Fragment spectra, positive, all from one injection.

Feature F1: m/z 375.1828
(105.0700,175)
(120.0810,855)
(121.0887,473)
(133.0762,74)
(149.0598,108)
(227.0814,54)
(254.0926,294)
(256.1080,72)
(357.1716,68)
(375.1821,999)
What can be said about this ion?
Assigned ions: 256.1080 C14H14N3O2+, 254.0926 C14H12N3O2+, 149.0598 C9H9O2+, 133.0762 C8H9N2+, 120.0810 C8H10N+, 105.0700 C8H9+. C22H23N4O2+; most likely C22H22N4O2 as [M+H]+. No structure assigned. RT = 1568 s.
Structure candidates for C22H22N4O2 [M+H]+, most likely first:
  0.10 4,6-bis[(2,4-dimethylphenyl)diazenyl]benzene-1,3-diol, Cc1ccc(N=Nc2cc(N=Nc3ccc(C)cc3C)c(O)cc2O)c(C)c1
  0.10 Cc1ccc(NN=c2ccc(=O)c(=NNc3ccc(C)cc3C)c2=O)c(C)c1
  0.80 other

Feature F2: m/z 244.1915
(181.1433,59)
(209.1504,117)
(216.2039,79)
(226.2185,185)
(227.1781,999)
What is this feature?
Ion formula C13H26NO3+; adduct and structure open. This scan alone may not settle the call. Some main peaks are unassigned, so the spectrum may be mixed. RT = 1599 s

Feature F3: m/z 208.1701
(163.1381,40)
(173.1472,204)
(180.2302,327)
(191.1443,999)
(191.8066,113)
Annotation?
Tentative composition C13H22NO+. RT = 1609 s

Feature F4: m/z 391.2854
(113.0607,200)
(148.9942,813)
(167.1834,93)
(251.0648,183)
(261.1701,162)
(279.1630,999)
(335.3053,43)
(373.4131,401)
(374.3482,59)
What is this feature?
Tentative composition C24H39O4+. Some main peaks are unassigned, so the spectrum may be mixed. RT = 1611 s

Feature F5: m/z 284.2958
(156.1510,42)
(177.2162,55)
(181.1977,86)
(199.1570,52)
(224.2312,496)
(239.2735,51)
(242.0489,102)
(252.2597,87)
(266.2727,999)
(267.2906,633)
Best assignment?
Tentative composition C18H38NO+. RT = 1652 s

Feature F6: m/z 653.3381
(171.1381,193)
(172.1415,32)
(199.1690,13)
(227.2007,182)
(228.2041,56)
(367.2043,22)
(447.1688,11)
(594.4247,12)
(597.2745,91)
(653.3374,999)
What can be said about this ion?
Ranked ion formulas (unconfirmed): C43H45N2O4+ 0.08. Losses from the precursor: C4H8 to 597.2745. RT = 1655 s

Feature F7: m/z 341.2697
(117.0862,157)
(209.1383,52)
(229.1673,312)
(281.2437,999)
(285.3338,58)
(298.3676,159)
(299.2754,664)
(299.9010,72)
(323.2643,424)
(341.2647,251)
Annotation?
Tentative composition C20H37O4+. This ion alone may not settle the call. Some main peaks are unassigned, so the spectrum may be mixed. RT = 1686 s

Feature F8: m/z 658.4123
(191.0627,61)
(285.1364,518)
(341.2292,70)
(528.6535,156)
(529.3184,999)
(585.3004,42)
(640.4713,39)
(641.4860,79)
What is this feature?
Tentative composition C41H56NO6+. Likely class: Benzene and substituted derivatives. This scan alone may not settle the call. RT = 1714 s

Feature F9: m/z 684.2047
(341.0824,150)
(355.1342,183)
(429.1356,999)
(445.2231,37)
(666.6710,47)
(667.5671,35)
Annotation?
Reads as siloxane background ion. This scan alone may not settle the call. RT = 1734 s

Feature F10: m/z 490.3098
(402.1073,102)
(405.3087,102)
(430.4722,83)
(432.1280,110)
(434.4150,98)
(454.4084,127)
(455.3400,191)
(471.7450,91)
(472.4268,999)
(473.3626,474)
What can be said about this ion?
Tentative composition C28H45NO4P+. This ion alone may not settle the call. Some main peaks are unassigned, so the spectrum may be mixed. RT = 1742 s

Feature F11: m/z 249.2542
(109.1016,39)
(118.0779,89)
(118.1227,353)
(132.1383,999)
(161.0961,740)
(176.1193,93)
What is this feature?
Fragments with one fitting formula: 132.1383 C7H18NO+, 118.1227 C6H16NO+. RT = 1750 s

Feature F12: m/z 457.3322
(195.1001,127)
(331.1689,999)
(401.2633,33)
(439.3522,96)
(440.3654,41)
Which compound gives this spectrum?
Tentative composition C29H45O4+. This scan alone may not settle the call. Some main peaks are unassigned, so the spectrum may be mixed. RT = 1755 s

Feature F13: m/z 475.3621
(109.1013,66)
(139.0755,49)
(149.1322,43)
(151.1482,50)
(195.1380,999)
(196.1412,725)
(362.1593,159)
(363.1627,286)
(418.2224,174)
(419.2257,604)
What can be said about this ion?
Fragments with one fitting formula: 151.1482 C11H19+, 109.1013 C8H13+. RT = 1759 s

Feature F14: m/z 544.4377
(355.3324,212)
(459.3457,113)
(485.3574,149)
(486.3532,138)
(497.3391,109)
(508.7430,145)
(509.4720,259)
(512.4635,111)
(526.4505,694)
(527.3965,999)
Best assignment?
Tentative composition C34H58NO4+. RT = 1776 s

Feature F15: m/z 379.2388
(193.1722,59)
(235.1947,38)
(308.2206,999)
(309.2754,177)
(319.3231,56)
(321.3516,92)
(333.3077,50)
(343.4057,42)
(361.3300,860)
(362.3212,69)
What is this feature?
Tentative composition C24H31N2O2+. This scan alone may not settle the call. RT = 1792 s

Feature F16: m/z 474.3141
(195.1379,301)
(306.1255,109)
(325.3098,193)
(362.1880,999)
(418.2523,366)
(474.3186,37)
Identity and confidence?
Ranked ion formulas (unconfirmed): C28H45NO3P+ 0.19. Losses from the precursor: C4H8 to 418.2523. RT = 1807 s

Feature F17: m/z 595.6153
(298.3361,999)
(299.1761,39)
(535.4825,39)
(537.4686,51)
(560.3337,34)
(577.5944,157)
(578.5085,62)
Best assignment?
Tentative composition C38H79N2O2+. RT = 1860 s

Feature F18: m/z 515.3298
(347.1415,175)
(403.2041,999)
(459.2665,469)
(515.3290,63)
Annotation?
Main product ions: 459.2665 C27H40O4P+, 403.2041 C23H32O4P+, 347.1415 C19H24O4P+. C31H48O4P+; most likely C31H47O4P as [M+H]+. No structure assigned. RT = 1892 s

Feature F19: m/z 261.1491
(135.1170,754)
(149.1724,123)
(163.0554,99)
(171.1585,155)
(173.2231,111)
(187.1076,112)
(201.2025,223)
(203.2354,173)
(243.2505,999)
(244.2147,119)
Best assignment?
Ion formula C16H21O3+; adduct and structure open. This scan alone may not settle the call. Some main peaks are unassigned, so the spectrum may be mixed. RT = 1936 s

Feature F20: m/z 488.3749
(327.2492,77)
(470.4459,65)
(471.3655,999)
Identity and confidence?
Tentative composition C30H50NO4+. Some main peaks are unassigned, so the spectrum may be mixed. RT = 1975 s

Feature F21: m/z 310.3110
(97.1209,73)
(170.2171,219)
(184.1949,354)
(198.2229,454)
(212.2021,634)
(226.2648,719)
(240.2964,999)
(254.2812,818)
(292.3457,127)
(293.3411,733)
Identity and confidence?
Tentative composition C20H40NO+. Some main peaks are unassigned, so the spectrum may be mixed. RT = 1986 s

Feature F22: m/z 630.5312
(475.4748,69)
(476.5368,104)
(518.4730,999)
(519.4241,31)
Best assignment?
Ranked ion formulas (unconfirmed): C36H72NO7+ 0.85. The first would be C36H71NO7 as [M+H]+. RT = 1992 s

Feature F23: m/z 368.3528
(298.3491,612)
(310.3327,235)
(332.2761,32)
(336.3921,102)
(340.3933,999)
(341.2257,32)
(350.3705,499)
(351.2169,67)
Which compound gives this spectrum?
Tentative composition C23H46NO2+. This scan alone may not settle the call. Some main peaks are unassigned, so the spectrum may be mixed. RT = 2028 s

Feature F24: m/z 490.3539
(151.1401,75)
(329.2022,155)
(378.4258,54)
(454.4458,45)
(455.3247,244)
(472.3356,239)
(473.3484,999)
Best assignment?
Tentative composition C29H48NO5+. RT = 2058 s

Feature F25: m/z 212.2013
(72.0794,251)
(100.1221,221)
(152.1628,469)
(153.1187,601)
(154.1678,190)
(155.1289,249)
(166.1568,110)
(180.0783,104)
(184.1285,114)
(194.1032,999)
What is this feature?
Tentative composition C13H26NO+. Some main peaks are unassigned, so the spectrum may be mixed. RT = 2079 s

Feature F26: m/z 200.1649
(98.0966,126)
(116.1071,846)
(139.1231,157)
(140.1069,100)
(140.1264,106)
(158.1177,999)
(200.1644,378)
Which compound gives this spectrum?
Fragments: 158.1177 C8H16NO2+, 140.1069 C8H14NO+, 116.1071 C6H14NO+, 98.0966 C6H12N+. C11H22NO2+; most likely C11H21NO2 as [M+H]+. No structure assigned. RT = 2080 s

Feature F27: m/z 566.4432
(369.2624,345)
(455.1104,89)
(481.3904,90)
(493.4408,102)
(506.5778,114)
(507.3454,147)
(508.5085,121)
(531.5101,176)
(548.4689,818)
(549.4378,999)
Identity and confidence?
Tentative composition C33H60NO6+. RT = 2094 s

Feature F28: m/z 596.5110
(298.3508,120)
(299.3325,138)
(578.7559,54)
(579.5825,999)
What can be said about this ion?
Ion formula C32H70NO8+; adduct and structure open. This scan alone may not settle the call. Some main peaks are unassigned, so the spectrum may be mixed. RT = 2097 s

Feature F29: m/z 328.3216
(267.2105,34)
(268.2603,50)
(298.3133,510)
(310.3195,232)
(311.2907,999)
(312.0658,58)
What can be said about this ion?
Ion formula C20H42NO2+; adduct and structure open. RT = 2127 s

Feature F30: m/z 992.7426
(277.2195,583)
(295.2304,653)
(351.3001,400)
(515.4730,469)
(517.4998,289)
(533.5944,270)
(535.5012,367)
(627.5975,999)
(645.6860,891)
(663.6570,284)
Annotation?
Tentative composition C57H102NO12+. RT = 2136 s

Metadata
Sample origin: Homo sapiens
Instrument: LTQ Orbitrap Velos
Treatment: icMERS-CoV infection
Time: 0 h
Method: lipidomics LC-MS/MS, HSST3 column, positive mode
Material: primary lung fibroblasts
Study: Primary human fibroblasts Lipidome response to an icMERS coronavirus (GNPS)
